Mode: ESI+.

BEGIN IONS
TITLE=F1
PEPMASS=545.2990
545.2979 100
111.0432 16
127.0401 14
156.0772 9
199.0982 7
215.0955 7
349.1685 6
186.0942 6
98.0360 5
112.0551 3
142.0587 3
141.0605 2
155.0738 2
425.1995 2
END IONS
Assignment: Small ions: 156.0772 C6H10N3O2+, 127.0401 C6H7O3+. No confident formula. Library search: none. Eluted at 6.0 min.

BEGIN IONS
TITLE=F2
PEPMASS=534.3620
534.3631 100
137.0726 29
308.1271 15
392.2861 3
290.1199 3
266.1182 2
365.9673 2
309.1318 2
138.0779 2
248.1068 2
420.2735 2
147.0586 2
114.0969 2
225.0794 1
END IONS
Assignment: Tentative composition C34H48NO4+. This scan alone may not settle the call. Eluted at 4.9 min.

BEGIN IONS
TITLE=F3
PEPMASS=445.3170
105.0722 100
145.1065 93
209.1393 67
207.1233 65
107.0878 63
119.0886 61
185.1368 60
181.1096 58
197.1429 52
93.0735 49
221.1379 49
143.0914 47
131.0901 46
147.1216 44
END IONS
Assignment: No confident formula. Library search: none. Eluted at 4.7 min.

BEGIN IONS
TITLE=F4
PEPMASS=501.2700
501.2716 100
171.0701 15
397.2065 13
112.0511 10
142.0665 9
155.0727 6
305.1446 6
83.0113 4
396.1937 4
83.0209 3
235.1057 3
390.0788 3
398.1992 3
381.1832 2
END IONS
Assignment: Small ions: 142.0665 C10H8N+, 112.0511 C4H6N3O+. No confident formula. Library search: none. Eluted at 6.1 min.

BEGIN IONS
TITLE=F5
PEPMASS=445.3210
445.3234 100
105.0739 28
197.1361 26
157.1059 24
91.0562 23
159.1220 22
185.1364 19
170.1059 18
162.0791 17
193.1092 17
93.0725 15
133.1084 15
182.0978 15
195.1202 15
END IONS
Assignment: No confident formula. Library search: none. Eluted at 4.7 min.

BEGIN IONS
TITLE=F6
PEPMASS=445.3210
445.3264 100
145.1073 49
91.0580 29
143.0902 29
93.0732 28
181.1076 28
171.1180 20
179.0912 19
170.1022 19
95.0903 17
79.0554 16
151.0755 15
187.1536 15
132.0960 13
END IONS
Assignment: Small ions: 171.1180 C13H15+, 79.0554 C6H7+. No confident formula. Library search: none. Eluted at 4.6 min.

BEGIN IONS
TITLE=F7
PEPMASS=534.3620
534.3592 100 C34H48NO4+ precursor
137.0702 30
308.1277 12
290.1160 5
392.2731 5 C27H36O2+•
420.2758 4
248.1042 3
392.2953 3
194.0494 3
266.1188 3 C17H16NO2+
517.3441 2
393.2782 2
138.0747 2
477.8116 2
END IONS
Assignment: Tentatively Celivarone, CCCCc1oc2ccc(C(=O)OC(C)C)cc2c1C(=O)c1ccc(CCCN(CCCC)CCCC)cc1 (C34H47NO4, [M+H]+). This scan alone may not settle the call. Estimated probability 0.57. Eluted at 4.9 min.
Structure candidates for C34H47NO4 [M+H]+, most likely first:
  Celivarone, CCCCc1oc2ccc(C(=O)OC(C)C)cc2c1C(=O)c1ccc(CCCN(CCCC)CCCC)cc1 (0.57)
  none of these (0.43)

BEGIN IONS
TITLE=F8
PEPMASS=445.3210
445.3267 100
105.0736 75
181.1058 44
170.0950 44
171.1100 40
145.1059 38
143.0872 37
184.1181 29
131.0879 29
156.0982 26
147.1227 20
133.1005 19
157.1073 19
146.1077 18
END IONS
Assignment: Small ions: 143.0872 C11H11+. No confident formula. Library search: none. Eluted at 4.7 min.

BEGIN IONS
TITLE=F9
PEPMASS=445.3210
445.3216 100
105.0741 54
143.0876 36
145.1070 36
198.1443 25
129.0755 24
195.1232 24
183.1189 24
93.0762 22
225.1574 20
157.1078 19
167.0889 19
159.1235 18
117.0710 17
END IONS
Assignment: Small ions: 117.0710 C9H9+. No confident formula. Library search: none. Eluted at 4.6 min.

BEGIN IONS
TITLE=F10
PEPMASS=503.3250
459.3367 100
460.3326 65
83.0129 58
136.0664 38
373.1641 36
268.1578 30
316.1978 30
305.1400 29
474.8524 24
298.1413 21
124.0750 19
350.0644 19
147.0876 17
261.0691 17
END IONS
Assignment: Small ions: 83.0129 C4H3O2+. No confident formula. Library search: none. Eluted at 6.2 min.

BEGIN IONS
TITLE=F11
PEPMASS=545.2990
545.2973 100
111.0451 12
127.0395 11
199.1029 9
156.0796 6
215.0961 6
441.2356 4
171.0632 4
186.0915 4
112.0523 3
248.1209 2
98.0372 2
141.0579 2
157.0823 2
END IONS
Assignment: Small ions: 111.0451 C6H7O2+. No confident formula. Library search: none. Eluted at 6.0 min.

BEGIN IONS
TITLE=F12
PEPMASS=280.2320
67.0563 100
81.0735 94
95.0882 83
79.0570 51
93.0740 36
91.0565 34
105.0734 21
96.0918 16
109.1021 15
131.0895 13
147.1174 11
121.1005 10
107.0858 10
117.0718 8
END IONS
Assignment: No confident formula. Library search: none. Eluted at 5.3 min.

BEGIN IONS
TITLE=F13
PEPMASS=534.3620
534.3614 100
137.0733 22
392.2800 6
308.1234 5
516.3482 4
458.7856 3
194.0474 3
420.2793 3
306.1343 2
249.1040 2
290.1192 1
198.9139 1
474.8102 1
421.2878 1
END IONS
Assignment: Tentative composition C34H48NO4+. This scan alone may not settle the call. Eluted at 5.1 min.

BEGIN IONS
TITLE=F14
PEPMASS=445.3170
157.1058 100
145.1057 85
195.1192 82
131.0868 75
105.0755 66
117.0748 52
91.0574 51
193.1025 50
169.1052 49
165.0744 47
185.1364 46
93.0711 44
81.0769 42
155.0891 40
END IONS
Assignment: Small ions: 131.0868 C10H11+, 93.0711 C7H9+. No confident formula. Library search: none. Eluted at 6.2 min.

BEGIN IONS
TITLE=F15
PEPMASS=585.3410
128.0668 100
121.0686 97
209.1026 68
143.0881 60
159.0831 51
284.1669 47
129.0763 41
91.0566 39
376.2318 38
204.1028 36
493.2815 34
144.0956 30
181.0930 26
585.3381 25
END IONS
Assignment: No confident formula. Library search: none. Eluted at 4.8 min.

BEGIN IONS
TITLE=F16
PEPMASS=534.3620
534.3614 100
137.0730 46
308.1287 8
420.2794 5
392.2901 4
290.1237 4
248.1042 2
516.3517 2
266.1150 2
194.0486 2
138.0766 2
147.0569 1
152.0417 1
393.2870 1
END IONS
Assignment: Tentative composition C34H48NO4+. This scan alone may not settle the call. Eluted at 5.0 min.

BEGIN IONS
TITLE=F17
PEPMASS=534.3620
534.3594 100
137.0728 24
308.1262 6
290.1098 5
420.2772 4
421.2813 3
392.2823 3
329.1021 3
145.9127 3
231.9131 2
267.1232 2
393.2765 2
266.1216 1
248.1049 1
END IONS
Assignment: Tentative composition C34H48NO4+. This scan alone may not settle the call. Eluted at 5.1 min.

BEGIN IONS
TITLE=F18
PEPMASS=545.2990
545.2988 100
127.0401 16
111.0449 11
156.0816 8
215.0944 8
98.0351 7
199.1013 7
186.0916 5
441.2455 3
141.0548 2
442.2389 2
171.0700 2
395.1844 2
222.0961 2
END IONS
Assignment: Small ions: 156.0816 C11H10N+, 127.0401 C6H7O3+, 111.0449 C6H7O2+, 98.0351 C3H4N3O+. No confident formula. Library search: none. Eluted at 6.1 min.

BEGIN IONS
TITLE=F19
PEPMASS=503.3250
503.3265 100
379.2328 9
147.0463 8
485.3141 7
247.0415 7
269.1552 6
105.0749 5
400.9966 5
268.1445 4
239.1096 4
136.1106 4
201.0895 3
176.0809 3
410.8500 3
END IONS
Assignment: Mass differences fit H2O to 485.3141. No confident formula. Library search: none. Eluted at 5.7 min.

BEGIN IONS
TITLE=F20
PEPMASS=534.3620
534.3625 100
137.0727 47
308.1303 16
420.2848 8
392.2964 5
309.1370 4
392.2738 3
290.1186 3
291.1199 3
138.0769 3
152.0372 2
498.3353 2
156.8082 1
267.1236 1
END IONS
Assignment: Tentative composition C34H48NO4+. This scan alone may not settle the call. Eluted at 5.0 min.

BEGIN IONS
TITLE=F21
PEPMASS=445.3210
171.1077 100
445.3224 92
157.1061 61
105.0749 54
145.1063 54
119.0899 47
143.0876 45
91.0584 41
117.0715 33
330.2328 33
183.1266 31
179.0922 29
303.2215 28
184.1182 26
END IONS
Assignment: Small ions: 117.0715 C9H9+. No confident formula. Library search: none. Eluted at 4.7 min.

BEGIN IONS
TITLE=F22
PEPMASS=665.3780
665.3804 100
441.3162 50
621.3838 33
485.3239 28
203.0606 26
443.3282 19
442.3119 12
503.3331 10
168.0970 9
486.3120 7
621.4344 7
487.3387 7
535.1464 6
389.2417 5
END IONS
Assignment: No confident formula. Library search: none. Eluted at 4.8 min.

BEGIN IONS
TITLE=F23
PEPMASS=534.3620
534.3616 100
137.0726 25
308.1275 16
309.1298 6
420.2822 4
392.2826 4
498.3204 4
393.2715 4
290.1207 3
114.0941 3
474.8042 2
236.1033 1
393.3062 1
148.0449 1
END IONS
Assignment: Tentative composition C34H48NO4+. This scan alone may not settle the call. Eluted at 4.9 min.

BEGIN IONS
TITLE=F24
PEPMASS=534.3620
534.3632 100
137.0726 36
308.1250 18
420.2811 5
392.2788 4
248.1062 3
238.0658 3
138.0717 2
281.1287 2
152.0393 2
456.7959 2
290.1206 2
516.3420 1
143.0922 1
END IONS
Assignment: Tentative composition C34H48NO4+. This scan alone may not settle the call. Eluted at 5.0 min.

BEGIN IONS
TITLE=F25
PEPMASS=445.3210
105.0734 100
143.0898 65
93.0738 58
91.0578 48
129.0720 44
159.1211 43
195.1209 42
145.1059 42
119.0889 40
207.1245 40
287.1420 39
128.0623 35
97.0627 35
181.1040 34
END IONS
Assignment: No confident formula. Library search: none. Eluted at 6.2 min.

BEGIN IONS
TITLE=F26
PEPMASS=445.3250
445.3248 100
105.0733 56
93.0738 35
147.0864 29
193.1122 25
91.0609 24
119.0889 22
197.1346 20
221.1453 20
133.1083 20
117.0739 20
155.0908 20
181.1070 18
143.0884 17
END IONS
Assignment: No confident formula. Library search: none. Eluted at 4.6 min.

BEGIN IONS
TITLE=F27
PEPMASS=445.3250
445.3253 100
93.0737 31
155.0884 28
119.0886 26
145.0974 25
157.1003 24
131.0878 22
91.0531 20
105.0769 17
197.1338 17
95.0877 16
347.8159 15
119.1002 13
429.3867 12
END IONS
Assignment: Small ions: 145.0974 C6H13N2O2+. No confident formula. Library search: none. Eluted at 4.6 min.

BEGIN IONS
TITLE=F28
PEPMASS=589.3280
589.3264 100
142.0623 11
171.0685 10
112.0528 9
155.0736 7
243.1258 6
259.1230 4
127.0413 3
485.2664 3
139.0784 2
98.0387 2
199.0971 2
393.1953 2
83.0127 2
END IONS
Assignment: Small ions: 142.0623 C5H8N3O2+, 83.0127 C4H3O2+. No confident formula. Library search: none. Eluted at 6.1 min.

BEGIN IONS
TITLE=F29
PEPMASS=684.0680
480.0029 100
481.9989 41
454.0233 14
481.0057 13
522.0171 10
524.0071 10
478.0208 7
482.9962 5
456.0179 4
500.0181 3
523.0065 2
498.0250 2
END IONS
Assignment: Candidate ion formulas, none certain: C17H28NNaO24P+ 0.11. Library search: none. Eluted at 4.8 min.

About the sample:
Organism: Bacillus velezensis and Gaeumannomyces graminis
Mass spectrometer: Xevo G2 Q-Tof
Preparation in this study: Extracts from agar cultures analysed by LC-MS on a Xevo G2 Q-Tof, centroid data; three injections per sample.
Treatment: co-culture with G. graminis
Setting: interaction zone
Data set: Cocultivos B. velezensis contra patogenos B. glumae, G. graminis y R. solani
